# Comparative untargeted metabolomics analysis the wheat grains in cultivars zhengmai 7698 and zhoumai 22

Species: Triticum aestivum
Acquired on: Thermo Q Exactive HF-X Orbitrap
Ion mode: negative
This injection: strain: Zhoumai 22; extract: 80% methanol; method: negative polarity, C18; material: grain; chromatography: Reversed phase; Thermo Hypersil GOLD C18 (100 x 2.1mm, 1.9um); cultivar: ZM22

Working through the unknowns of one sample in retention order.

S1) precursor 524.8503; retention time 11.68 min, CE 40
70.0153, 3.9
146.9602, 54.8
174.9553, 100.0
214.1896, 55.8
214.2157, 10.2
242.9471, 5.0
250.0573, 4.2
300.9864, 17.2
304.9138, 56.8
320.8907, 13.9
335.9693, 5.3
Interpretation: Likely inorganic or metal-containing ion. Estimated probability 0.80.

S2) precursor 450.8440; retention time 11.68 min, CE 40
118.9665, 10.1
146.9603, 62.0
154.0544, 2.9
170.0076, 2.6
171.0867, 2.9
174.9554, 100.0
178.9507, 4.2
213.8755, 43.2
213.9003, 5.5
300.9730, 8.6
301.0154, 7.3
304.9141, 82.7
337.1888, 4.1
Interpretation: Likely inorganic or metal-containing ion. Estimated probability 0.80.

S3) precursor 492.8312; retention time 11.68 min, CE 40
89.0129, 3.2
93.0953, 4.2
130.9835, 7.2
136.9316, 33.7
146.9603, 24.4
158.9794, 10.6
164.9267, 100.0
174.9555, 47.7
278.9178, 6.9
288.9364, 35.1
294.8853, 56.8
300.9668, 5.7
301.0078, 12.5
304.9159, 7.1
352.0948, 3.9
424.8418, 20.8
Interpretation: Likely inorganic or metal-containing ion. Estimated probability 0.80.

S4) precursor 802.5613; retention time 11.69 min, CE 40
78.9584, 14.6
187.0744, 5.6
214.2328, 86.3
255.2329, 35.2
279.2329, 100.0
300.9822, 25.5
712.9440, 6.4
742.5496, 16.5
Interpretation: Ion formula probably C43H81NO10P-.

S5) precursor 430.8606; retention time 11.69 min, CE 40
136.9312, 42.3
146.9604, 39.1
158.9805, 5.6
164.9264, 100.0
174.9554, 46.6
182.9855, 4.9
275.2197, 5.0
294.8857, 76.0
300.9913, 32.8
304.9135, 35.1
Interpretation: Likely inorganic or metal-containing ion. Estimated probability 0.80.

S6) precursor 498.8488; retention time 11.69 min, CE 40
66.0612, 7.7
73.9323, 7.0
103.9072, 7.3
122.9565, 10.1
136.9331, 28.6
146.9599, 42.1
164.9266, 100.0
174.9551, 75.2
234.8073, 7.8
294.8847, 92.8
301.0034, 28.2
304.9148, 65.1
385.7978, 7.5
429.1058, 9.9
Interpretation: Likely inorganic or metal-containing ion. Estimated probability 0.80.

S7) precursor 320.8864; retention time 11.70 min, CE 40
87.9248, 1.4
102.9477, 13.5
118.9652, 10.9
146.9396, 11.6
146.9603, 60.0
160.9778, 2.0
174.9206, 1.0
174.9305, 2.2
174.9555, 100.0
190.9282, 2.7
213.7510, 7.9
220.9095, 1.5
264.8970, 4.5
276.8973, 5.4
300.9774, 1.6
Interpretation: Likely inorganic or metal-containing ion. Estimated probability 0.80.

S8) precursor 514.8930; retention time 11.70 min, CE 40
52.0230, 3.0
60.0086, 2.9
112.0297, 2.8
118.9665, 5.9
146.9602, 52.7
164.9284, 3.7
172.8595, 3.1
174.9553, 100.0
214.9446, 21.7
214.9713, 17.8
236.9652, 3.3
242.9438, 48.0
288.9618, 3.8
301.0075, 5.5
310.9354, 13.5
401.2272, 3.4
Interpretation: Likely inorganic or metal-containing ion. This scan alone may not settle the call. Estimated probability 0.78.

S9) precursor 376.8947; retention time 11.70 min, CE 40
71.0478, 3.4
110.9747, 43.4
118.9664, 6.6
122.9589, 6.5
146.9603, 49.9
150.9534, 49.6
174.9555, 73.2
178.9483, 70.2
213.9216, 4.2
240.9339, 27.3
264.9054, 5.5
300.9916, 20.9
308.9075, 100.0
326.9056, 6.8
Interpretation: Likely inorganic or metal-containing ion. Estimated probability 0.80.

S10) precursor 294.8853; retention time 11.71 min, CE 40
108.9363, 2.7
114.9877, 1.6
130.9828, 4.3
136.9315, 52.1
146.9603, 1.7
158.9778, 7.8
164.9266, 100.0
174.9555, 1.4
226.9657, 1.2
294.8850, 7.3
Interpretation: Likely inorganic or metal-containing ion. Estimated probability 0.80.

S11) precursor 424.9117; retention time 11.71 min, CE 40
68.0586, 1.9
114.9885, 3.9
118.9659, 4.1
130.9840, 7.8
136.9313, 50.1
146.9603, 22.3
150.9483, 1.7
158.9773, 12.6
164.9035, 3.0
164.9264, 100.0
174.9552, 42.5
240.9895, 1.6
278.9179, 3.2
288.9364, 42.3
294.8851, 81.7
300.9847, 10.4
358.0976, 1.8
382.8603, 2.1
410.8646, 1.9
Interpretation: Likely inorganic or metal-containing ion. Estimated probability 0.80. The spectrum may be mixed.

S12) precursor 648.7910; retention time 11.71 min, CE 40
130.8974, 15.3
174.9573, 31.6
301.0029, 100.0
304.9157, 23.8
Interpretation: Likely inorganic or metal-containing ion. This scan alone may not settle the call. Estimated probability 0.78.

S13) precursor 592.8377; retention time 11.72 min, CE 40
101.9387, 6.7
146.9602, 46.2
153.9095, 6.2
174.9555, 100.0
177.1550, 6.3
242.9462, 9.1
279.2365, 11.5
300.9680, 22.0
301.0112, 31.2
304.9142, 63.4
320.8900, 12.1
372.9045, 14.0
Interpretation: Likely inorganic or metal-containing ion. Estimated probability 0.80.

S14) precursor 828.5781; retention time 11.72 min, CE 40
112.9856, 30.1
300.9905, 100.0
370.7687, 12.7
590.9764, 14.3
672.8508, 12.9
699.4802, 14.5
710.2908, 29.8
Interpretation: Ion formula probably C45H83NO10P-. This scan alone may not settle the call. The spectrum may be mixed.

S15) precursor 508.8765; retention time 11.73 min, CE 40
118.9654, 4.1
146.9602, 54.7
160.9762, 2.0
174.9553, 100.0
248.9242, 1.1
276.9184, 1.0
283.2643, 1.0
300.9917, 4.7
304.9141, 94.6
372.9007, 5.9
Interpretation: Likely inorganic or metal-containing ion. Estimated probability 0.80.

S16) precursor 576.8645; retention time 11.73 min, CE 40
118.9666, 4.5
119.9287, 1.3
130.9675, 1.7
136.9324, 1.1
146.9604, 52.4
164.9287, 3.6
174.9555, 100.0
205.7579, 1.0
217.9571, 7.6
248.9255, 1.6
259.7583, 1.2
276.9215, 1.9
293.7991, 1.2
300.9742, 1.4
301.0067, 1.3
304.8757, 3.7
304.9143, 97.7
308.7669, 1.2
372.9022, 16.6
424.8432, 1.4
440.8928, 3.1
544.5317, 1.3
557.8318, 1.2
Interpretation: Likely inorganic or metal-containing ion. Estimated probability 0.80.

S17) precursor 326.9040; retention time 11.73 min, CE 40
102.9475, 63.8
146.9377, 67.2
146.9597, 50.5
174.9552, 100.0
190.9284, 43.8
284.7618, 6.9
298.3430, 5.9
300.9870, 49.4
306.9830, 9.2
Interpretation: Likely inorganic or metal-containing ion. Estimated probability 0.80.

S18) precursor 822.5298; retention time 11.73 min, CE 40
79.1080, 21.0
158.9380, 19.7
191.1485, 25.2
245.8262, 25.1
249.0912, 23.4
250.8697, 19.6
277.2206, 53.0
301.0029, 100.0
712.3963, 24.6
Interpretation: Likely the lipid PC 36:6 (C44H76NO8P, [M+HCOO]-). Some main peaks are unassigned, so the spectrum may be mixed.

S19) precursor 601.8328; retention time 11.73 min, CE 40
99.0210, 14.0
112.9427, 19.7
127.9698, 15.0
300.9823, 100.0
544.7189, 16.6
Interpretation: Likely inorganic or metal-containing ion. Estimated probability 0.65.
